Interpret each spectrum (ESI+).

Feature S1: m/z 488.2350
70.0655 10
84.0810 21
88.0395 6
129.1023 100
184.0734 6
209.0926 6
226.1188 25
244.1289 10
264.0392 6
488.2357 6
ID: [M+H]+ of C20H33N5O9; a weak lead is Ac-SDKP, CC(=O)NC(CO)C(=O)NC(CC(=O)O)C(=O)NC(CCCCN)C(=O)N1CCCC1C(=O)O or something close to it. RT 0.4 min.
Possible structures for C20H33N5O9 [M+H]+ (probability): 0.41 Ac-SDKP, CC(=O)NC(CO)C(=O)NC(CC(=O)O)C(=O)NC(CCCCN)C(=O)N1CCCC1C(=O)O; 0.09 NCCCCC(NC(=O)C(N)CC(=O)O)C(=O)NC(CCC(=O)O)C(=O)N1CCCC1C(=O)O (in silico); 0.50 not listed
Peak assignments: 488.2357 precursor; 244.1289 C10H18N3O4+; 226.1188 C10H16N3O3+; 209.0926 C10H13N2O3+; 129.1023 C6H13N2O+; 88.0395 C3H6NO2+; 84.0810 C5H10N+; 70.0655 C4H8N+

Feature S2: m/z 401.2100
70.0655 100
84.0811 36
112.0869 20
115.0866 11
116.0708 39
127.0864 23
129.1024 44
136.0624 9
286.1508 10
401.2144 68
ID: By mass alone: 129.1024 C6H13N2O+, 127.0864 C6H11N2O+, 116.0708 C5H10NO2+, 115.0866 C5H11N2O+, 112.0869 C5H10N3+, 84.0811 C5H10N+, 70.0655 C4H8N+. Commonly read as 84.0811 (lysine or pipecolate immonium), 70.0655 (proline immonium), though other structures fit. Tentative formulas, best first: C19H33N2O5S+, score 0.09. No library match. RT 0.4 min.

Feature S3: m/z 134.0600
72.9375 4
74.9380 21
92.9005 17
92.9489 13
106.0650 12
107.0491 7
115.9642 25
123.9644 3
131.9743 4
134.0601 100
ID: Composition C8H8NO+; not identified further. Possibly formed in the source. RT 1.3 min.

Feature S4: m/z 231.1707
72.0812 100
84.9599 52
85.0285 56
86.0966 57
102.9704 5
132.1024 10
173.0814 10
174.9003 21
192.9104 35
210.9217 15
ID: Ion C11H23N2O3+, likely [M+H]+ of C11H22N2O3; structure open. Likely class: Carboxylic acids and derivatives. RT 0.8 min.
Possible structures for C11H22N2O3 [M+H]+ (probability): 0.18 Valylleucine, CC(C)CC(NC(=O)C(N)C(C)C)C(=O)O; 0.08 ValylIsoleucine, CCC(C)C(NC(=O)C(N)C(C)C)C(=O)O; 0.74 not listed
Peak assignments: 132.1024 C6H14NO2+ loss of C5H9NO; 86.0966 C5H12N+; 85.0285 C4H5O2+; 72.0812 C4H10N+

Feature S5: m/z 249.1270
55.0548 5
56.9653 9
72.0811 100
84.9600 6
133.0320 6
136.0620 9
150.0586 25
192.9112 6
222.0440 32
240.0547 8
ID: Ion C10H21N2O3S+, likely [M+H]+ of C10H20N2O3S; structure open. Likely class: Carboxylic acids and derivatives. A better scan would help confirm this. RT 0.5 min.
Possible structures for C10H20N2O3S [M+H]+ (probability): 0.30 CSCCC(NC(=O)C(N)C(C)C)C(=O)O; 0.70 not listed
Peak assignments: 150.0586 C5H12NO2S+ loss of C5H9NO; 133.0320 C5H9O2S+; 72.0811 C4H10N+; 55.0548 C4H7+

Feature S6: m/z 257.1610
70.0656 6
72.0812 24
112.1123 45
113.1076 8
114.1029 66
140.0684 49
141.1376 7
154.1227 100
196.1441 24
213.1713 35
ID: Ion C11H21N4O3+, likely [M+H]+ of C11H20N4O3; structure open. RT 1.0 min.
Peak assignments: 213.1713 C10H21N4O+ loss of CO2; 196.1441 C10H18N3O+ loss of CH3NO2; 154.1227 C9H16NO+; 114.1029 C5H12N3+; 113.1076 C6H13N2+; 112.1123 C7H14N+; 72.0812 C4H10N+; 70.0656 C4H8N+

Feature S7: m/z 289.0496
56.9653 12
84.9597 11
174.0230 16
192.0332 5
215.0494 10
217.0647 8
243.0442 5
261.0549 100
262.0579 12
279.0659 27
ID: Mass differences fit CO to 261.0549, C2H2O3 to 215.0494. Tentative formulas, best first: C10H13N2O6S+, score 0.10. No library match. RT 0.9 min.

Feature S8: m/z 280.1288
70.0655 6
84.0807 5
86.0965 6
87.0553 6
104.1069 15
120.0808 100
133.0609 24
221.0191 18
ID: Likely Phe-Gly-Gly, NC(Cc1ccccc1)C(=O)NCC(=O)NCC(=O)O or a close isomer (C13H17N3O4, [M+H]+). RT 0.4 min.
Possible structures for C13H17N3O4 [M+H]+ (probability): 0.75 Phe-Gly-Gly, NC(Cc1ccccc1)C(=O)NCC(=O)NCC(=O)O; 0.25 not listed
Peak assignments: 133.0609 C4H9N2O3+; 120.0808 C8H10N+; 104.1069 C5H14NO+; 87.0553 C3H7N2O+; 86.0965 C5H12N+; 84.0807 C5H10N+; 70.0655 C4H8N+

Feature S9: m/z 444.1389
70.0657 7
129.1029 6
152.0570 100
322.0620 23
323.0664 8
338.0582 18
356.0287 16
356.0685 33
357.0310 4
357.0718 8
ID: By mass alone: 129.1029 C6H13N2O+, 70.0657 C4H8N+. Formula: undetermined. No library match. RT 0.6 min.

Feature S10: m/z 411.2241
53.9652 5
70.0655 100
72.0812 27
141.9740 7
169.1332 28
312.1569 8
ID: Tentative composition C19H31N4O6+. RT 0.7 min.
Peak assignments: 169.1332 C9H17N2O+; 72.0812 C4H10N+; 70.0655 C4H8N+

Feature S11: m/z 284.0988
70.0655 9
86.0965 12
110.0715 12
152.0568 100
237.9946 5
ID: Tentatively Guanosine, Nc1nc2c(ncn2C2OC(CO)C(O)C2O)c(=O)[nH]1 (C10H13N5O5, [M+H]+). Likely class: Purine nucleosides. RT 0.4 min.
Possible structures for C10H13N5O5 [M+H]+ (probability): 0.66 Guanosine, Nc1nc2c(ncn2C2OC(CO)C(O)C2O)c(=O)[nH]1; 0.34 not listed
Peak assignments: 152.0568 C5H6N5O+; 110.0715 C5H8N3+; 70.0655 C4H8N+

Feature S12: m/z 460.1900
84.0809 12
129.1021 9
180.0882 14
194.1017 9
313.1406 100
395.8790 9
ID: By mass alone: 129.1021 C6H13N2O+, 84.0809 C5H10N+. Formula: undetermined. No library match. RT 0.7 min.

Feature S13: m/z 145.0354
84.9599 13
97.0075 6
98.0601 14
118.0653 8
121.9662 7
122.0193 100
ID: Formula: undetermined. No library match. RT 1.1 min.

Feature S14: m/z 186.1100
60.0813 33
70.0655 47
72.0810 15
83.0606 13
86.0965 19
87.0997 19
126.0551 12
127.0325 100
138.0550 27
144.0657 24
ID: By mass alone: 126.0551 C6H8NO2+, 86.0965 C5H12N+, 72.0810 C4H10N+, 60.0813 C3H10N+. Commonly read as 86.0965 (leucine or isoleucine immonium), though other structures fit. Formula: undetermined. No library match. RT 0.4 min.

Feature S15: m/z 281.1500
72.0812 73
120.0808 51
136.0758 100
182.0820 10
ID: Likely Val-Tyr, CC(C)C(N)C(=O)NC(Cc1ccc(O)cc1)C(=O)O or a close isomer (C14H20N2O4, [M+H]+). Likely class: Carboxylic acids and derivatives. RT 0.6 min.
Possible structures for C14H20N2O4 [M+H]+ (probability): 0.86 Val-Tyr, CC(C)C(N)C(=O)NC(Cc1ccc(O)cc1)C(=O)O; 0.14 not listed
Peak assignments: 182.0820 C9H12NO3+ loss of C5H9NO; 136.0758 C8H10NO+; 120.0808 C8H10N+; 72.0812 C4H10N+

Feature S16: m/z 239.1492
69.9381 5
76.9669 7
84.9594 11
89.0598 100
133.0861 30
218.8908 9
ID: [M+H]+ of C10H22O6, probably pentaethylene glycol, OCCOCCOCCOCCOCCO. Likely class: Organooxygen compounds. RT 0.9 min.
Possible structures for C10H22O6 [M+H]+ (probability): 0.73 pentaethylene glycol, OCCOCCOCCOCCOCCO; 0.27 not listed
Peak assignments: 133.0861 C6H13O3+ (*CCOCCOCCO); 89.0598 C4H9O2+ (*CCOCCO)

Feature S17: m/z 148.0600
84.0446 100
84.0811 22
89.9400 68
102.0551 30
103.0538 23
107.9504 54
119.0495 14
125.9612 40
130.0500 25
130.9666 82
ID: [M+H]+ of C5H9NO4, probably glutamic acid, NC(CCC(=O)O)C(=O)O. Much of the strong signal is not assigned to this ion. RT 0.6 min.

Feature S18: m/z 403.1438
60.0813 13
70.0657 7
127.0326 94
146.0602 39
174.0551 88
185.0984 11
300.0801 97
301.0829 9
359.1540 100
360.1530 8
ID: Mass differences fit CO2 to 359.1540. Tentative formulas, best first: C19H23N4O4S+, score 0.74. Top candidate: [M+H]+ of C19H22N4O4S. Assuming C19H23N4O4S+: peaks explained: 359.1540 C18H23N4O2S+, 300.0801 C15H14N3O2S+, 174.0551 C10H8NO2+, 146.0602 C9H8NO+, 127.0326 C5H7N2S+, 70.0657 C4H8N+, 60.0813 C3H10N+. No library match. RT 0.5 min.

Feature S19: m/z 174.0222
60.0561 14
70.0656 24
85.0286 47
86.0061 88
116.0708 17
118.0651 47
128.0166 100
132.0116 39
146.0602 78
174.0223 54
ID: Tentative composition C6H8NO3S+. RT 0.7 min.
Possible structures (probability): 0.10 CC(=O)C1=NC(C(=O)O)CS1 as [M+H]+ (in silico); 0.09 7-oxo-4-thia-1-azabicyclo[3.2.0]heptane-2-carboxylic acid, O=C(O)C1CSC2CC(=O)N21 as [M+H]+; 0.08 7-oxo-3-thia-1-azabicyclo[3.2.0]heptane-2-carboxylic acid, O=C(O)C1SCC2CC(=O)N21 as [M+H]+; 0.06 2-(carboxymethyl)-1,3-thiazolidine-4-carboxylic acid, O=C(O)CC1NC(C(=O)O)CS1 as [M+H-H2O]+; 0.67 not listed
Peak assignments: 174.0223 precursor; 132.0116 C4H6NO2S+ loss of C2H2O; 128.0166 C5H6NOS+ loss of CH2O2; 86.0061 C3H4NS+ loss of C3H4O3; 85.0286 C4H5O2+ loss of C2H3NOS; 70.0656 C4H8N+

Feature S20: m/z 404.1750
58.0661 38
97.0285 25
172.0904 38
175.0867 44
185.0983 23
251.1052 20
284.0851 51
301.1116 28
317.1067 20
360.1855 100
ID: Mass differences fit CO2 to 360.1855. By mass alone: 97.0285 C5H5O2+. Formula: undetermined. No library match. RT 0.3 min.

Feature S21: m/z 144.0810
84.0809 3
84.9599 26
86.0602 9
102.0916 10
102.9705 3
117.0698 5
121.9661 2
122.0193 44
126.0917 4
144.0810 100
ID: Tentative composition C10H10N+. The call may need more than this one scan. RT 0.9 min.

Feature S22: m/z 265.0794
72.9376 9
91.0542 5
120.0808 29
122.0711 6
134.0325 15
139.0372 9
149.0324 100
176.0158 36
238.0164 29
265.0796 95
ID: [M+Na]+ of C10H14N2O5, probably Thymidine, Cc1cn(C2CC(O)C(CO)O2)c(=O)[nH]c1=O. Likely class: Pyrimidine nucleosides. RT 0.5 min.
Possible structures for C10H14N2O5 [M+Na]+ (probability): 0.75 Thymidine, Cc1cn(C2CC(O)C(CO)O2)c(=O)[nH]c1=O; 0.25 not listed
Peak assignments: 265.0796 precursor; 149.0324 C5H6N2NaO2+; 139.0372 C5H8NaO3+; 120.0808 C8H10N+; 91.0542 C7H7+

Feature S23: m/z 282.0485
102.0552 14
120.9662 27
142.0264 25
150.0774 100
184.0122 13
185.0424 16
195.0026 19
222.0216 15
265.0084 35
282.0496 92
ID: By mass alone: 150.0774 C6H8N5+, 102.0552 C4H8NO2+. Formula: undetermined. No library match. RT 0.3 min.

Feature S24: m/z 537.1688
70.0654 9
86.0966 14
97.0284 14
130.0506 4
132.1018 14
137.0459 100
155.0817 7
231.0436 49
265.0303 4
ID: [2M+H]+ of C10H12N4O5, probably Inosine, O=c1nc[nH]c2c1ncn2C1OC(CO)C(O)C1O. Likely class: Purine nucleosides. Another ion of the same compound would help confirm this. RT 0.4 min.
Peak assignments: 265.0303 C7H9N2O9+; 155.0817 C7H11N2O2+; 137.0459 C5H5N4O+ (*n1cnc2c(=O)nc[nH]c21); 132.1018 C6H14NO2+; 130.0506 C5H8NO3+; 97.0284 C5H5O2+; 86.0966 C5H12N+; 70.0654 C4H8N+

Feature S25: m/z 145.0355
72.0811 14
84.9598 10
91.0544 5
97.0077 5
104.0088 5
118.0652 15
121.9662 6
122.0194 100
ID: Formula: undetermined. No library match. RT 0.6 min.

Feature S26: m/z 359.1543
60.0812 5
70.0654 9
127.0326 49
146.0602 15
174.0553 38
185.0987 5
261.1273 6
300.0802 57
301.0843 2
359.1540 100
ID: Mass differences fit C3H9N to 300.0802. By mass alone: 70.0654 C4H8N+, 60.0812 C3H10N+. Commonly read as 70.0654 (proline immonium), though other structures fit. Tentative formulas, best first: C18H23N4O2S+, score 0.15. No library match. RT 0.6 min.

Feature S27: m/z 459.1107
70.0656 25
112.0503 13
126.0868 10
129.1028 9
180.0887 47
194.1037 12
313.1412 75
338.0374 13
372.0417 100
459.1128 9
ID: By mass alone: 129.1028 C6H13N2O+, 112.0503 C4H6N3O+, 70.0656 C4H8N+. Commonly read as 70.0656 (proline immonium), though other structures fit. Formula: undetermined. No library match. RT 0.6 min.

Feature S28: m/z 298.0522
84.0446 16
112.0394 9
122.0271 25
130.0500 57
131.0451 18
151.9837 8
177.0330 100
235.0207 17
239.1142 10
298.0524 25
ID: Likely Cystinylglycine, NC(CSSCC(N)C(=O)NCC(=O)O)C(=O)O or a close isomer (C8H15N3O5S2, [M+H]+). Likely class: Carboxylic acids and derivatives. RT 0.3 min.
Possible structures for C8H15N3O5S2 [M+H]+ (probability): 0.81 Cystinylglycine, NC(CSSCC(N)C(=O)NCC(=O)O)C(=O)O; 0.04 NCC(=O)NC(CSSCC(N)C(=O)O)C(=O)O; 0.15 not listed
Peak assignments: 298.0524 precursor; 235.0207 C7H11N2O3S2+ loss of CH5NO2; 177.0330 C5H9N2O3S+; 151.9837 C3H6NO2S2+; 131.0451 C4H7N2O3+; 130.0500 C5H8NO3+; 122.0271 C3H8NO2S+; 112.0394 C5H6NO2+; 84.0446 C4H6NO+

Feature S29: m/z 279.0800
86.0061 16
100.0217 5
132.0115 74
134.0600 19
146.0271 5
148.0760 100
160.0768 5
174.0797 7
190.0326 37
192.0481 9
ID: Tentatively O=C(O)C1CSC(Cc2c[nH]c3ccc(O)cc23)N1 (C13H14N2O3S, [M+H]+). Likely class: Carboxylic acids and derivatives. RT 1.0 min.
Possible structures for C13H14N2O3S [M+H]+ (probability): 0.69 O=C(O)C1CSC(Cc2c[nH]c3ccc(O)cc23)N1; 0.31 not listed
Peak assignments: 192.0481 C10H10NOS+ loss of C3H5NO2; 190.0326 C10H8NOS+ loss of C3H7NO2; 160.0768 C10H10NO+; 148.0760 C9H10NO+; 146.0271 C5H8NO2S+; 134.0600 C8H8NO+; 132.0115 C4H6NO2S+; 100.0217 C4H6NS+; 86.0061 C3H4NS+

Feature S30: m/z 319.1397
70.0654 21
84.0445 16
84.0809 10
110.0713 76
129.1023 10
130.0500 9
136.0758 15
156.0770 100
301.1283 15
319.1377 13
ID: Likely YH dipeptide, NC(Cc1ccc(O)cc1)C(=O)NC(Cc1cnc[nH]1)C(=O)O or a close isomer (C15H18N4O4, [M+H]+). Likely class: Carboxylic acids and derivatives. RT 0.3 min.
Possible structures for C15H18N4O4 [M+H]+ (probability): 0.70 YH dipeptide, NC(Cc1ccc(O)cc1)C(=O)NC(Cc1cnc[nH]1)C(=O)O; 0.04 histidyltyrosine, NC(Cc1cnc[nH]1)C(=O)NC(Cc1ccc(O)cc1)C(=O)O; 0.26 not listed
Peak assignments: 319.1377 precursor; 156.0770 C6H10N3O2+; 136.0758 C8H10NO+; 130.0500 C5H8NO3+; 129.1023 C6H13N2O+; 110.0713 C5H8N3+; 84.0809 C5H10N+; 84.0445 C4H6NO+; 70.0654 C4H8N+

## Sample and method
Sample origin: Mus musculus
Acquired on: Q Exactive
Preparation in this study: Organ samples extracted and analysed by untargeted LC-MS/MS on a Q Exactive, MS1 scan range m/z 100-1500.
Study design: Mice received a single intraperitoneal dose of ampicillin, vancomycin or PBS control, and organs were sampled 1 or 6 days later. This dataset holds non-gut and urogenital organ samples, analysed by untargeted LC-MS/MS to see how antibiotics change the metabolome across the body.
This injection: sex: female
Title: ABX 3D Mouse Plates 22-28
Tags: 3DMouse
